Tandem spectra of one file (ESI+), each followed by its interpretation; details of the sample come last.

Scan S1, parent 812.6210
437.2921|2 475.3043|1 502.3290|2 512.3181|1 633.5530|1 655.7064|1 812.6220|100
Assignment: Tentative composition C44H87NNaO10+. A better scan would help confirm this. Eluted at 11.3 min.

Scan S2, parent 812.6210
194.1497|5 [C10H21NNaO+] 245.0871|4 [C7H17O9+] 307.2608|3 370.2334|2 476.3188|2 485.2908|4 502.3355|14 503.3355|2 512.3113|6 530.3259|2 [C25H49NNaO9+] 632.5576|2 [C38H75NNaO4+ (loss of C6H12O6)] 650.5670|12 [C38H77NNaO5+ (loss of C6H10O5)] 651.5746|2 812.6232|100 [C44H87NNaO10+ precursor]
Assignment: C44H87NNaO10+; most likely C44H87NO10 as [M+Na]+. No structure assigned. A better scan would help confirm this. Estimated probability 0.77. Eluted at 11.3 min.

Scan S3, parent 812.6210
148.0877|4 [C10H12O+•] 254.1968|3 283.2787|3 346.3126|4 502.3331|21 503.3384|4 512.3131|9 530.3375|6 632.5548|8 [C38H75NNaO4+ (loss of C6H12O6)] 633.5692|3 634.5685|4 [C38H77NNaO4+ (loss of C6H10O6)] 650.5735|10 692.5676|2 [C38H78NO9+ (loss of C6H9NaO)] 812.6218|100 [C44H87NNaO10+ precursor]
Assignment: C44H87NNaO10+; most likely C44H87NO10 as [M+Na]+. No structure assigned. A better scan would help confirm this. Estimated probability 0.77. Eluted at 11.3 min.

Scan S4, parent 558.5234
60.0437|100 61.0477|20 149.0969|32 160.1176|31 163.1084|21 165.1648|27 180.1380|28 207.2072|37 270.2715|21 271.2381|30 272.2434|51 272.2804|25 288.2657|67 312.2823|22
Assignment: Tentative composition C37H68NO2+. Much of the strong signal is not assigned to this ion. Eluted at 11.4 min.

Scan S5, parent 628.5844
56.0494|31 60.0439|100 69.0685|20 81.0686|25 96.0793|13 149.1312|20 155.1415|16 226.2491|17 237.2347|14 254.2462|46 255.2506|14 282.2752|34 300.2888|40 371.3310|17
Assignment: By mass alone: 149.1312 C11H17+, 60.0439 C2H6NO+, 56.0494 C3H6N+. Formula candidates: C38H78NO5+, score 0.23. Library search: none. Eluted at 11.4 min.

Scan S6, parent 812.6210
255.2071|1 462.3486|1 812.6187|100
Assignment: C44H87NNaO10+; most likely C44H87NO10 as [M+Na]+. No structure assigned. A better scan would help confirm this. Estimated probability 0.77. Eluted at 11.3 min.

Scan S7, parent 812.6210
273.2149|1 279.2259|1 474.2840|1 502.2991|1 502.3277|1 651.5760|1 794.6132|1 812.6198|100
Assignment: Tentative composition C44H87NNaO10+. A better scan would help confirm this. Eluted at 11.4 min.

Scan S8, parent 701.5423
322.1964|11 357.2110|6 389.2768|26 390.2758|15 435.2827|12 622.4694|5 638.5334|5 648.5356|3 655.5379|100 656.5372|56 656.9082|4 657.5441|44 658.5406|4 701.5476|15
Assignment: Formula candidates: C42H73N2O6+, score 0.22. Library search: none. Eluted at 11.4 min.

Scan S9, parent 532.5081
79.0533|2 93.0698|8 [C7H9+] 121.1053|4 233.2227|3 262.2512|100 [C18H32N+] 263.2565|27 264.2559|3 270.2770|11 [C17H36NO+] 276.2647|15 280.2629|11 [C18H34NO+] 281.2640|4 367.3361|2 502.4938|2 532.5062|26 [C35H66NO2+ precursor]
Assignment: A weak lead: Cer 35:2;O2, C35H67NO3, [M+H-H2O]+. Estimated probability 0.58. Eluted at 11.3 min.

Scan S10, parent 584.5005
81.0713|30 134.0579|75 [C6H9NNaO+] 134.0828|4 164.1034|100 [C8H15NNaO+]
Assignment: Likely the lipid Cer 36:3;O2 (C36H67NO3, [M+Na]+). This ion alone may not settle the call. Estimated probability 0.76. Eluted at 11.3 min.

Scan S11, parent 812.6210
71.0842|1 281.2432|3 [C16H34NaO2+] 502.3327|2 599.4827|1 636.5868|1 [C38H79NNaO4+ (loss of C6H8O6)] 650.5677|2 [C38H77NNaO5+ (loss of C6H10O5)] 685.5469|1 809.3484|1 812.6210|100 [C44H87NNaO10+ precursor]
Assignment: C44H87NNaO10+; most likely C44H87NO10 as [M+Na]+. No structure assigned. Estimated probability 0.74. Eluted at 11.3 min.

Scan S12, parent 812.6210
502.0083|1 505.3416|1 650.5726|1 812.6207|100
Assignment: Tentative composition C44H87NNaO10+. Eluted at 11.4 min.

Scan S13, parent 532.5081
53.0378|13 [C4H5+] 55.0548|66 [C4H7+] 65.0365|18 67.0549|100 [C5H7+] 70.0648|18 [C4H8N+] 71.0849|32 [C5H11+] 80.0481|11 91.0531|68 [C7H7+] 94.0637|94 95.0836|31 96.0817|24 97.1006|28 [C7H13+] 119.0819|17 265.2622|14
Assignment: Ion formula C35H66NO2+; adduct and structure open. A better scan would help confirm this. Estimated probability 0.91. Eluted at 11.4 min.

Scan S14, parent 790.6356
163.1447|48 177.1617|11 259.2061|26 [C18H27O+] 276.2328|13 451.2301|15 610.5734|100 [C38H76NO4+ (loss of C6H12O6)] 610.6210|15 611.5774|16 612.5720|27 [C41H74NO2+ (loss of C3H14O8)] 628.5865|80 [C38H78NO5+ (loss of C6H10O5)] 629.5850|28 [C42H77O3+ (loss of C2H11NO7)] 630.5911|12 745.5552|16 759.5172|18
Assignment: Tentative composition C44H88NO10+. A better scan would help confirm this. Estimated probability 0.67. Eluted at 11.4 min.

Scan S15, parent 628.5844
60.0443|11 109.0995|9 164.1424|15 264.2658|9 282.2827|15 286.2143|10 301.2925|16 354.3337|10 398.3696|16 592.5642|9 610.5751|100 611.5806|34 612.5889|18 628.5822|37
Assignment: Formula candidates: C38H78NO5+, score 0.86. The first would be C38H77NO5 as [M+H]+. Under C38H78NO5+: fragments: 610.5751 C38H76NO4+, 592.5642 C38H74NO3+, 354.3337 C22H44NO2+, 164.1424 C11H18N+, 60.0443 C2H6NO+. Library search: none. Eluted at 11.4 min.

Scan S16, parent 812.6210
60.0443|6 [C2H6NO+] 203.0522|2 [C6H12NaO6+] 254.2460|3 [C16H32NO+] 360.3208|2 [C22H43NNaO+] 441.2785|3 474.3059|3 [C24H44NO8+] 475.3051|4 488.3188|6 498.2968|3 502.3347|7 503.3318|2 632.5571|4 [C38H75NNaO4+ (loss of C6H12O6)] 634.5501|2 812.6201|100 [C44H87NNaO10+ precursor]
Assignment: A weak lead: HexCer 38:0;O4, C44H87NO10, [M+Na]+. A better scan would help confirm this. Estimated probability 0.65. Eluted at 11.4 min.

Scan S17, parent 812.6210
113.0175|4 141.0368|4 469.3154|2 474.3005|21 [C22H45NNaO8+] 476.3109|4 484.2737|4 488.3204|7 [C25H46NO8+] 490.3197|4 502.3331|11 650.5721|5 [C40H76NO5+ (loss of C4H11NaO5)] 651.5666|5 653.5811|2 794.6000|4 812.6202|100 [C44H87NNaO10+ precursor]
Assignment: Tentative composition C44H87NNaO10+. Estimated probability 0.53. Eluted at 11.4 min.

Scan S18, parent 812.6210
535.4297|1 [C31H60NaO5+] 651.5660|1 812.6218|100 [C44H87NNaO10+ precursor]
Assignment: C44H87NNaO10+; most likely C44H87NO10 as [M+Na]+. No structure assigned. A better scan would help confirm this. Estimated probability 0.77. Eluted at 11.3 min.

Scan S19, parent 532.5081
67.0539|30 [C5H7+] 69.0693|31 [C5H9+] 77.0385|17 [C6H5+] 79.0539|31 [C6H7+] 81.0568|38 81.0677|17 82.0646|49 [C5H8N+] 83.0470|17 93.0552|18 93.0693|19 [C7H9+] 94.0645|100 [C6H8N+] 95.0725|30 95.0859|37 [C7H11+] 108.0792|18
Assignment: Ion formula C35H66NO2+; adduct and structure open. A better scan would help confirm this. Estimated probability 0.95. Eluted at 11.3 min.

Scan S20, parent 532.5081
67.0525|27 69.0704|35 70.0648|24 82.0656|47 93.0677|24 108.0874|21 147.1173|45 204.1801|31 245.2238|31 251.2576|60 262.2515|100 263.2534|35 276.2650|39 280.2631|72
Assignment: Ion formula C35H66NO2+; adduct and structure open. Eluted at 11.4 min.

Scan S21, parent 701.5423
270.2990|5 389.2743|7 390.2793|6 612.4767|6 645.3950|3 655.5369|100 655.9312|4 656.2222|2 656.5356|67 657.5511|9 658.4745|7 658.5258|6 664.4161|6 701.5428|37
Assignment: Precursor loses CH2O2 to 655.5369. Formula candidates: C42H73N2O6+, score 0.21. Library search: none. Eluted at 11.4 min.

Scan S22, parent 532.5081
56.0498|17 [C3H6N+] 57.0711|21 67.0534|17 [C5H7+] 69.0690|23 [C5H9+] 81.0692|39 [C6H9+] 82.0641|18 [C5H8N+] 85.1004|24 [C6H13+] 94.0653|27 [C6H8N+] 95.0842|32 [C7H11+] 251.2580|15 262.2527|100 [C18H32N+] 263.2566|40 276.2697|15 280.2622|37 [C18H34NO+]
Assignment: Tentative composition C35H66NO2+. Estimated probability 0.89. Eluted at 11.3 min.

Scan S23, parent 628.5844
57.0345|26 60.0448|100 [C2H6NO+] 95.0846|27 [C7H11+] 109.0992|16 112.1139|17 128.1074|19 [C7H14NO+] 224.2373|18 [C15H30N+] 254.2460|48 [C16H32NO+] 264.2669|32 [C18H34N+] 272.2552|17 282.2788|33 [C18H36NO+] 292.3044|28 296.2911|21 300.2886|27 [C18H38NO2+]
Assignment: A weak lead: Cer 38:0;O4, C38H77NO5, [M+H]+. A better scan would help confirm this. Estimated probability 0.63. Eluted at 11.4 min.

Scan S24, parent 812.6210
203.0470|2 272.1996|2 [C18H26NO+] 308.2606|5 352.2757|3 [C25H36O+•] 474.3029|8 475.3080|2 488.3224|3 [C25H46NO8+] 502.3301|6 503.3358|3 512.3193|2 [C25H47NNaO8+] 632.5699|2 633.5639|5 [C37H77O7+ (loss of C7H10NNaO3)] 651.5764|5 812.6207|100 [C44H87NNaO10+ precursor]
Assignment: Tentative composition C44H87NNaO10+. Estimated probability 0.53. Eluted at 11.4 min.

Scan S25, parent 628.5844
55.0545|21 [C4H7+] 57.0336|23 [C3H5O+] 57.0706|48 [C4H9+] 60.0440|100 [C2H6NO+] 69.0692|30 [C5H9+] 72.0447|75 [C3H6NO+] 79.0542|69 [C6H7+] 86.0586|17 105.0716|20 107.0830|18 131.0826|19 146.1067|23 250.2543|17 264.2641|13
Assignment: Tentative composition C38H78NO5+. A better scan would help confirm this. Estimated probability 0.65. Eluted at 11.4 min.

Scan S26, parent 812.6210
81.0289|2 81.0695|2 [C6H9+] 161.1263|2 438.2770|2 469.3090|3 474.3022|8 489.3293|3 502.3441|2 503.3355|2 512.3180|3 [C25H47NNaO8+] 567.4057|2 [C29H59O10+] 632.5491|7 650.5703|2 812.6203|100 [C44H87NNaO10+ precursor]
Assignment: A weak lead: HexCer 38:0;O4, C44H87NO10, [M+Na]+. A better scan would help confirm this. Estimated probability 0.65. Eluted at 11.4 min.

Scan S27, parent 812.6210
64.0148|1 [C2H3NNa+] 203.0517|1 [C6H12NaO6+] 498.3020|1 [C24H45NNaO8+] 616.4811|1 812.6203|100 [C44H87NNaO10+ precursor]
Assignment: C44H87NNaO10+; most likely C44H87NO10 as [M+Na]+. No structure assigned. Estimated probability 0.82. Eluted at 11.3 min.

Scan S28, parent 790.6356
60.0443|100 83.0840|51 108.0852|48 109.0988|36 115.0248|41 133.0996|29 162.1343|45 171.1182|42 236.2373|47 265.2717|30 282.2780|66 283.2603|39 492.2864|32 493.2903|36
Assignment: Tentative composition C44H88NO10+. A better scan would help confirm this. Eluted at 11.4 min.

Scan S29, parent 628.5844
55.0544|31 [C4H7+] 56.0557|18 57.0688|19 [C4H9+] 60.0445|100 [C2H6NO+] 68.0580|14 71.0853|22 [C5H11+] 72.0453|15 81.0685|13 85.0989|15 86.0617|20 109.1022|29 149.1304|19 254.2464|23 [C16H32NO+] 268.2639|14 [C17H34NO+]
Assignment: A weak lead: Cer 38:0;O4, C38H77NO5, [M+H]+. A better scan would help confirm this. Estimated probability 0.65. Eluted at 11.4 min.

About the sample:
Sample origin: Tunicata
Instrument: 6545 Q-TOF LC/MS
Preparation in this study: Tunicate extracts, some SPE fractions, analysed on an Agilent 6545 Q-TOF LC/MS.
Material: tunicate
Method: Agilent 6545 Q-TOF LC/MS
Study: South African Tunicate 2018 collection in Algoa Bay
